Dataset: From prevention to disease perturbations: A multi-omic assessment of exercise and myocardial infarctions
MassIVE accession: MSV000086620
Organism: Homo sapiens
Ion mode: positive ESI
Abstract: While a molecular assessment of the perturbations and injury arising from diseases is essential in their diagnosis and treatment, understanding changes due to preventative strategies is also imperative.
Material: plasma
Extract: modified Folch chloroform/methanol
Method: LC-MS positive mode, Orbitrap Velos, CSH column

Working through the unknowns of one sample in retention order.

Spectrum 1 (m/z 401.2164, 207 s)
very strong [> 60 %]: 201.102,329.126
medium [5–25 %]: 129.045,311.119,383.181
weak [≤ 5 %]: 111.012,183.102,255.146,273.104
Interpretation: The ion is C20H33O8+. This scan alone may not settle the call. Some main peaks are unassigned, so the spectrum may be mixed.

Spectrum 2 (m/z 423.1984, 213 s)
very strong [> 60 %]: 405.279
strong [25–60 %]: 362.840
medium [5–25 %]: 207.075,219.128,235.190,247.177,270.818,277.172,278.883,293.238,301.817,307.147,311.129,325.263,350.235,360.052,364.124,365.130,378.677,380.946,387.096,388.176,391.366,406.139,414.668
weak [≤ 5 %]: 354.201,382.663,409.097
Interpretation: Tentative composition C20H32NaO8+. Another ion of the same compound would help confirm this. Some main peaks are unassigned, so the spectrum may be mixed.

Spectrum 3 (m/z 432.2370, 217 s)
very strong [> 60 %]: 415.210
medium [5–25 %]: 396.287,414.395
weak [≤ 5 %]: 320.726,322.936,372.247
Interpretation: Tentative composition C24H34NO6+. Estimated probability 0.66.

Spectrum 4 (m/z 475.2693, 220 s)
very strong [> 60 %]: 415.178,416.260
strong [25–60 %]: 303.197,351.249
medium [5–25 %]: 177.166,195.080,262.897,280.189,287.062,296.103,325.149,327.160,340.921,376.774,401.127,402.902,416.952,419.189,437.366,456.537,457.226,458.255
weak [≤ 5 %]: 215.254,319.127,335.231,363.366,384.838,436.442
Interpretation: Tentative composition C28H35N4O3+. This scan alone may not settle the call.

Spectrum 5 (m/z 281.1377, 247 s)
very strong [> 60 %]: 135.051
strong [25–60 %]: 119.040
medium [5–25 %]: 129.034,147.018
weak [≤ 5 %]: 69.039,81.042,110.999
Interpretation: The ion is C15H21O5+. This scan alone may not settle the call. Some main peaks are unassigned, so the spectrum may be mixed.

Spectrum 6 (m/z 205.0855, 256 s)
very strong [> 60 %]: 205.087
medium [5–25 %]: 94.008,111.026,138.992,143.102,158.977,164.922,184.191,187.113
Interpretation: Tentative composition C12H13O3+. This scan alone may not settle the call.

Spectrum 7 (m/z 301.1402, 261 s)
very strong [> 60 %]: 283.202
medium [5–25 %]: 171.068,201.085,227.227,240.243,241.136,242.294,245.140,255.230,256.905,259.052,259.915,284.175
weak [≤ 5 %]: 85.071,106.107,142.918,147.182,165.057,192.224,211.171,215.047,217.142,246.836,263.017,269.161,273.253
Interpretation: Tentative composition C16H22NaO4+. This scan alone may not settle the call.

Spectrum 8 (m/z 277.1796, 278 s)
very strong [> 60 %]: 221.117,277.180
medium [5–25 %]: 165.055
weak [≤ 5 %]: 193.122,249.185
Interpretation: Mass differences fit C4H8 to 221.117. Ion C17H25O3+, likely [M+H]+ of C17H24O3; structure open. Estimated probability 0.82.

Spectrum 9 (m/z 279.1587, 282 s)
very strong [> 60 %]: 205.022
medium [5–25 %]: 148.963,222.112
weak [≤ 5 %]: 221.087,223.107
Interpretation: Tentative composition C16H23O4+. This scan alone may not settle the call. Some main peaks are unassigned, so the spectrum may be mixed.

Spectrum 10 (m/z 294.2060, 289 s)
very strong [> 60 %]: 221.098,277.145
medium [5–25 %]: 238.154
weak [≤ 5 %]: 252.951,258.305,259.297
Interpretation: The ion is C17H28NO3+. This scan alone may not settle the call. Some main peaks are unassigned, so the spectrum may be mixed.

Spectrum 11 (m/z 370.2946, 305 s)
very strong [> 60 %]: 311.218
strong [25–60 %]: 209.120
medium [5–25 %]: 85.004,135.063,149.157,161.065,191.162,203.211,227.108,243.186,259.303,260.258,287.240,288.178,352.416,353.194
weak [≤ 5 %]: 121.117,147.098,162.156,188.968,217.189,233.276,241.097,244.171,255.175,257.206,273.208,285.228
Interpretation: Tentative composition C21H40NO4+. Some main peaks are unassigned, so the spectrum may be mixed.

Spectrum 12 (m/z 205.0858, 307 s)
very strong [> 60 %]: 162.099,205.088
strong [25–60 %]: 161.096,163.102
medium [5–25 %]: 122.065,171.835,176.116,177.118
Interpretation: Mass differences fit CO2 to 161.096. Tentative composition C12H13O3+. This scan alone may not settle the call.

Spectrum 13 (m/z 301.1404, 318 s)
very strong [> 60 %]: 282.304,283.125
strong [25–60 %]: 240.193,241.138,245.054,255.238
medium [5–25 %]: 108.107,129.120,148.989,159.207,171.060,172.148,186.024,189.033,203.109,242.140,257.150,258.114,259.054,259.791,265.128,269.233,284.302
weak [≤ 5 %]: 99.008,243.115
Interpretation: Mass differences fit CO2 to 257.150. Tentative composition C16H22NaO4+. Another ion of the same compound would help confirm this.

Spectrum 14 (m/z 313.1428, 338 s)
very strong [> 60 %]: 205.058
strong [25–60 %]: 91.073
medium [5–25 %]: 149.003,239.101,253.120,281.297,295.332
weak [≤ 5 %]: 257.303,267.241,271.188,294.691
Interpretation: Tentative composition C19H21O4+. This scan alone may not settle the call. Some main peaks are unassigned, so the spectrum may be mixed.

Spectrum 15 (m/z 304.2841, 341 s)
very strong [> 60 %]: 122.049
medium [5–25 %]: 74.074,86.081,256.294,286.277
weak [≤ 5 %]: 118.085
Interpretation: Tentative composition C17H38NO3+. This scan alone may not settle the call. Some main peaks are unassigned, so the spectrum may be mixed.

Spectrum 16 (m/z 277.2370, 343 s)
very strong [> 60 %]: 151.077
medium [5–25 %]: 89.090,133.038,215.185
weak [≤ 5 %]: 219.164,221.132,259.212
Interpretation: The ion is C15H33O4+. This scan alone may not settle the call. Some main peaks are unassigned, so the spectrum may be mixed.

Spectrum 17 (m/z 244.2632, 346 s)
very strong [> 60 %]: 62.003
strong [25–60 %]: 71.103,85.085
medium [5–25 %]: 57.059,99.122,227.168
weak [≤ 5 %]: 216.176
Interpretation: Tentative composition C15H34NO+.

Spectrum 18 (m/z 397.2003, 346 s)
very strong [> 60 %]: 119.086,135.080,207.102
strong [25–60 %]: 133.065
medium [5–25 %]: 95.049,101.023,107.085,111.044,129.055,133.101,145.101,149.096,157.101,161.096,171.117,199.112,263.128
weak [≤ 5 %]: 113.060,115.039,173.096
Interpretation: Tentative composition C24H29O5+. Estimated probability 0.58.
Structure candidates for C24H30O6 [M+H-H2O]+, most likely first: Dimethyldibenzylidene sorbitol, Cc1ccc(C2OC3COC(c4ccc(C)c(C)c4)OC3C(C(O)CO)O2)cc1C 0.10 | Cc1cc(C)cc(C2OC3COC(c4cc(C)cc(C)c4)OC3C(C(O)CO)O2)c1 0.03 | none of these 0.87

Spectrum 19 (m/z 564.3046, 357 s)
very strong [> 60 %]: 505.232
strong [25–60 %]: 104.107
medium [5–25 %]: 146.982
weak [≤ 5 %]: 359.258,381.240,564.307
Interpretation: Mass differences fit C3H9N to 505.232. Probably LPC 20:5, C28H48NO7P, as [M+Na]+. Estimated probability 0.72.
